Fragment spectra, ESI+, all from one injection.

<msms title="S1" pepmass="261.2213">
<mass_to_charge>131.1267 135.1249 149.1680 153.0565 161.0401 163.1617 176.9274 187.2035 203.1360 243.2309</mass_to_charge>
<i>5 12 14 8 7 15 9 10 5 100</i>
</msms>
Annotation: Composition C18H29O+; not identified further. This scan alone may not settle the call. Some main peaks are unassigned, so the spectrum may be mixed. Retention time: 13.3 min.

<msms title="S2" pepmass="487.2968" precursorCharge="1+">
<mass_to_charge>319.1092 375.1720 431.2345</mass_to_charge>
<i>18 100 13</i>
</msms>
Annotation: Tentatively CC(C)(C)c1cc2c(c(C(C)(C)C)c1)OP(=O)(O)Oc1c(cc(C(C)(C)C)cc1C(C)(C)C)C2 (C29H43O4P, [M+H]+). Retention time: 12.9 min.
Possible structures for C29H43O4P [M+H]+ (probability): CC(C)(C)c1cc2c(c(C(C)(C)C)c1)OP(=O)(O)Oc1c(cc(C(C)(C)C)cc1C(C)(C)C)C2 0.54 | CC(C)(C)c1ccc2c(C(C)(C)C)c1Cc1c(C(C)(C)C)ccc(c1C(C)(C)C)OP(=O)(O)O2 0.04 | COP1(=O)Oc2c(cc(C(C)(C)C)cc2C(C)(C)C)-c2cc(C(C)(C)C)cc(C(C)(C)C)c2O1 0.04 | CC(C)(C)c1cc2c(c(C(C)(C)C)c1)Cc1c(cc(C(C)(C)C)cc1C(C)(C)C)OP(=O)(O)O2 0.04 | other 0.34
Peak formulas, by exact mass: 431.2345 C25H36O4P+ (C4H8 lost) | 375.1720 C21H28O4P+ | 319.1092 C17H20O4P+

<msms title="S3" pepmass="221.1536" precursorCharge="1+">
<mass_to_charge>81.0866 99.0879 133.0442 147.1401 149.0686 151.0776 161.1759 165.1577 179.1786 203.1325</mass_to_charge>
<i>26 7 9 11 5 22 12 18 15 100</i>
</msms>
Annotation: Composition C14H21O2+; not identified further. This scan alone may not settle the call. Some main peaks are unassigned, so the spectrum may be mixed. Retention time: 13.0 min.

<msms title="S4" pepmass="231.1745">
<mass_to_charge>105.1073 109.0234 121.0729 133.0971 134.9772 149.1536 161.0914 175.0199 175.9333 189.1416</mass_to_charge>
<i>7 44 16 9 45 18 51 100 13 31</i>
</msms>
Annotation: Composition C16H23O+; not identified further. This scan alone may not settle the call. Some main peaks are unassigned, so the spectrum may be mixed. Retention time: 13.2 min.

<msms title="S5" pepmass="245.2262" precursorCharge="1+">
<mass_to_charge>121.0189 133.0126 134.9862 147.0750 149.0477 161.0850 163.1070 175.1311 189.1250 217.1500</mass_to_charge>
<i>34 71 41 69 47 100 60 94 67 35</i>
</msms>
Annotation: Composition C18H29+; not identified further. This scan alone may not settle the call. Some main peaks are unassigned, so the spectrum may be mixed. Retention time: 12.9 min.

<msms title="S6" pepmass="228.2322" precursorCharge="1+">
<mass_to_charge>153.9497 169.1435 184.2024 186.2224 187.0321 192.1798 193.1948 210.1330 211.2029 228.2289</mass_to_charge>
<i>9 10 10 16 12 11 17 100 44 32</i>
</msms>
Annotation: Losses from the precursor: H2O + NH3 to 193.1948, C2H2O to 186.2224. Retention time: 12.9 min.

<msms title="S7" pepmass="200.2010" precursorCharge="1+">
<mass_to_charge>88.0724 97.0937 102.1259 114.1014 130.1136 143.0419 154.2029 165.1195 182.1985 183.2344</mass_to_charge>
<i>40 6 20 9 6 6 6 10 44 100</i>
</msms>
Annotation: Ion formula probably C12H26NO+. Some main peaks are unassigned, so the spectrum may be mixed. Retention time: 12.8 min.

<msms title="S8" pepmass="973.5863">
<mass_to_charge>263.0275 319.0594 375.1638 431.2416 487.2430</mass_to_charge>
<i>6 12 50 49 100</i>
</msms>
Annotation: Ion formula probably C58H87O8P2+. This ion alone may not settle the call. Retention time: 13.2 min.
Peak formulas, by exact mass: 487.2430 C38H31+ | 319.0594 C19H11O5+

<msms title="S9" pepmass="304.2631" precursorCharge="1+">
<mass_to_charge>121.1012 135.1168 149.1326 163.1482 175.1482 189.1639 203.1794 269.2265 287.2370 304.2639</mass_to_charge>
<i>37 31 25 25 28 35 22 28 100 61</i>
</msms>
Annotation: C20H34NO+; most likely C20H33NO as [M+H]+. No structure assigned. Class: Fatty Acyls. Retention time: 12.8 min.
Peak formulas, by exact mass: 304.2639 precursor | 287.2370 C20H31O+ (NH3 lost) | 269.2265 C20H29+ (H2O + NH3 lost) | 203.1794 C15H23+ | 189.1639 C14H21+ | 175.1482 C13H19+ | 163.1482 C12H19+ | 149.1326 C11H17+ | 135.1168 C10H15+ | 121.1012 C9H13+

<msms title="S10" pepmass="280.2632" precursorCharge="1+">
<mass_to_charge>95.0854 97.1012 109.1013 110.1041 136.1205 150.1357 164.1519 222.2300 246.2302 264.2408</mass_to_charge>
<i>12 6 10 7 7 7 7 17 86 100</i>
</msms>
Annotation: Composition C18H34NO+; not identified further. This scan alone may not settle the call. Some main peaks are unassigned, so the spectrum may be mixed. Retention time: 13.3 min.

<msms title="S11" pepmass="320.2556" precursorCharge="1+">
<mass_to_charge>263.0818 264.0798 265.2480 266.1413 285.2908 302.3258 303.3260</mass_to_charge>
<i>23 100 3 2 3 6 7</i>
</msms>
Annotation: Composition C18H35NNaO2+; not identified further. This ion alone may not settle the call. Retention time: 13.3 min.

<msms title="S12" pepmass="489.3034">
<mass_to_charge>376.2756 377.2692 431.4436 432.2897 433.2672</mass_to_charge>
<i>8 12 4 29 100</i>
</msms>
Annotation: Ion formula probably C29H44O4P+. The selected precursor is its M+2 isotope peak. Retention time: 12.7 min.

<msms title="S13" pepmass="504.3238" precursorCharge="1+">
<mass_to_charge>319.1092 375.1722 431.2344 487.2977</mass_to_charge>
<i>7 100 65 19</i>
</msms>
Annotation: Ion formula probably C29H47NO4P+. Retention time: 12.6 min.
Possible structures for C29H43O4P [M+NH4]+ (probability): CC(C)(C)c1cc2c(c(C(C)(C)C)c1)OP(=O)(O)Oc1c(cc(C(C)(C)C)cc1C(C)(C)C)C2 0.47 | other 0.53
Peak formulas, by exact mass: 487.2977 C29H44O4P+ (NH3 lost) | 431.2344 C25H36O4P+ (C4H11N lost) | 375.1722 C21H28O4P+ | 319.1092 C17H20O4P+

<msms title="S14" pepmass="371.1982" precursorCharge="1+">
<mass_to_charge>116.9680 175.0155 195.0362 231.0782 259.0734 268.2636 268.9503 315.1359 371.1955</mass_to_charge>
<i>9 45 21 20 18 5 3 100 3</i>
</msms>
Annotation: Losses from the precursor: C4H8 to 315.1359. Formula candidates: C19H32O5P+, score 0.36. Retention time: 12.7 min.

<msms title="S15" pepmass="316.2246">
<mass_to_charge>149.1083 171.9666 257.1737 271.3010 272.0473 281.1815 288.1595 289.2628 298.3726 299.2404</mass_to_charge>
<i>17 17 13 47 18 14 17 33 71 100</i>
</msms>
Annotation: Ion formula probably C18H31NNaO2+. This ion alone may not settle the call. Retention time: 12.6 min.

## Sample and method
Species: Homo sapiens
Acquired on: LTQ Orbitrap Velos
Study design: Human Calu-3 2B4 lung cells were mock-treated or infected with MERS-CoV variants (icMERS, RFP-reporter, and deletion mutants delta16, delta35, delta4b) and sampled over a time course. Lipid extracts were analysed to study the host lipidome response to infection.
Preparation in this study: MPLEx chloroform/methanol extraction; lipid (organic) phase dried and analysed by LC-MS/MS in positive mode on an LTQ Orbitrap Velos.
Time: 7 hours
Method: lipidomics, positive mode
Material: Calu-3 2B4 cells
Treatment: MERS-CoV delta4b mutant infection
Study: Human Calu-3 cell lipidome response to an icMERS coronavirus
